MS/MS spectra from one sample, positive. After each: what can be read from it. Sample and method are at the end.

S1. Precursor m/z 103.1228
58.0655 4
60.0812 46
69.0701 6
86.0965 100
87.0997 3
Tentatively Cadaverine, NCCCCCN (C5H14N2, [M+H]+). Likely class: Organonitrogen compounds. Confidence 0.68. RT = 0.2 min.
Candidates for C5H14N2 [M+H]+, with the chance of each: Cadaverine, NCCCCCN (68%) | not listed (32%)
Annotated peaks: 58.0655: C3H8N+ loss of C2H7N | 60.0812: C3H10N+ loss of C2H5N | 86.0965: C5H12N+ loss of NH3

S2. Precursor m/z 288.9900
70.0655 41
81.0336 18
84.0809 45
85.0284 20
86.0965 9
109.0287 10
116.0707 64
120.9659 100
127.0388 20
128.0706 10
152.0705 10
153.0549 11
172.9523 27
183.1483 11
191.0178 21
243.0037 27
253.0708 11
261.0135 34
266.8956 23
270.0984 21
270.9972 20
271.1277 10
Fragments with one fitting formula: 86.0965 C5H12N+, 85.0284 C4H5O2+, 84.0809 C5H10N+, 81.0336 C5H5O+, 70.0655 C4H8N+. Possible markers: 84.0809 (lysine or pipecolate immonium), 70.0655 (proline immonium). RT = 0.3 min

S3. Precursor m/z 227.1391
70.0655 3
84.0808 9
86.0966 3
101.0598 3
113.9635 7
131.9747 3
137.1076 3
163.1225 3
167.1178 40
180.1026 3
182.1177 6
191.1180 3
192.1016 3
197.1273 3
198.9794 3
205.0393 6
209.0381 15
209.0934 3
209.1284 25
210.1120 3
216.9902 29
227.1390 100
Ion C11H19N2O3+, likely [M+H]+ of C11H18N2O3; structure open. Confidence 0.80. RT = 0.4 min.
Annotated peaks: 70.0655: C4H8N+ | 84.0808: C5H10N+ | 86.0966: C5H12N+ | 101.0598: C5H9O2+ | 137.1076: C8H13N2+ loss of C3H6O3 | 163.1225: C10H15N2+ loss of CH2O2 + H2O | 167.1178: C9H15N2O+ loss of C2H4O2 | 180.1026: C10H14NO2+ loss of CH5NO | 182.1177: C10H16NO2+ loss of CH3NO | 191.1180: C11H15N2O+ loss of 2 H2O | 192.1016: C11H14NO2+ loss of H2O + NH3 | 209.1284: C11H17N2O2+ loss of H2O | 210.1120: C11H16NO3+ loss of NH3 | 227.1390: C11H19N2O3+ (precursor)

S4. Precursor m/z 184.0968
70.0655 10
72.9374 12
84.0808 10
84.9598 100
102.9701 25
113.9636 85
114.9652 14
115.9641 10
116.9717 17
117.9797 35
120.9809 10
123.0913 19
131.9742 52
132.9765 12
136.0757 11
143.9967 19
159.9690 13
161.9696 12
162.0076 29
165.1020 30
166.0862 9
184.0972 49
Tentative composition C9H14NO3+. Some main peaks are unassigned, so the spectrum may be mixed. RT = 0.4 min

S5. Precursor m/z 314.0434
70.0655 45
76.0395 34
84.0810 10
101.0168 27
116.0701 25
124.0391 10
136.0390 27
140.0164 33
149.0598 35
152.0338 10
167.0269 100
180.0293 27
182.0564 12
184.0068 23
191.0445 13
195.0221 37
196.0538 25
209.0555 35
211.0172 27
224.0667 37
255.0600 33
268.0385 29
Mass differences fit CH2O2 to 268.0385. Fragments with one fitting formula: 116.0701 C5H10NO2+, 84.0810 C5H10N+, 76.0395 C2H6NO2+, 70.0655 C4H8N+. Possible markers: 70.0655 (proline immonium). Formula candidates: C11H12N3O6S+ 0.47. RT = 0.4 min

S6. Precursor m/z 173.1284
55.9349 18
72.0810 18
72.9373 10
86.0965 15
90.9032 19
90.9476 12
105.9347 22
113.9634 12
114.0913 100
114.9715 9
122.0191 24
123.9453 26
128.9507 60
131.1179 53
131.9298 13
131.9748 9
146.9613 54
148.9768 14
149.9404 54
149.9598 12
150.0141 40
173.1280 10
Composition C8H17N2O2+; not identified further. A better scan would help confirm this. Some main peaks are unassigned, so the spectrum may be mixed. RT = 0.5 min

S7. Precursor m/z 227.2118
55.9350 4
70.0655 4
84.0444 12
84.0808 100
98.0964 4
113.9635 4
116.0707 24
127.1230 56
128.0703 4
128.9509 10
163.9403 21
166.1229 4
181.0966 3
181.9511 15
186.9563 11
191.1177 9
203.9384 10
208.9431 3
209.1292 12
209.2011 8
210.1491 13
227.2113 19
Ion C13H27N2O+, likely [M+H]+ of C13H26N2O; structure open. Confidence 0.83. RT = 0.5 min.
Candidates for C13H26N2O [M+H]+, with the chance of each: Dihydrocuscohygrine, CN1CCCC1CC(O)CC1CCCN1C (31%) | not listed (69%)
Annotated peaks: 84.0444: C4H6NO+ | 84.0808: C5H10N+ | 127.1230: C7H15N2+ | 209.2011: C13H25N2+ loss of H2O | 227.2113: C13H27N2O+ (precursor)

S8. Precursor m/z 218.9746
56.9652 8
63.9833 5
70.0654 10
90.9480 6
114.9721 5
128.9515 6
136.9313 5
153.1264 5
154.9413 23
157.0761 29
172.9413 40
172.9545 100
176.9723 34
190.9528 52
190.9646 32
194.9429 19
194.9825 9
Unknown. RT = 0.7 min

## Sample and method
Organism: Homo sapiens
Acquired on: Q Exactive
Preparation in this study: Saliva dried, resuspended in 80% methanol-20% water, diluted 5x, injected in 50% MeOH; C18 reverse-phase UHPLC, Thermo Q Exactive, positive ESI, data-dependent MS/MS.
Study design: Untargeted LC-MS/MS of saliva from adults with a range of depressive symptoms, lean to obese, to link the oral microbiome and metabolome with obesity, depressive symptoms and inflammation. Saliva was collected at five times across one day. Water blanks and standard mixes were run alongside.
Time: waking
Material: saliva
Extract: 80% methanol
Title: SEED - Saliva Dataset
Tags: saliva, human, SEED
Repository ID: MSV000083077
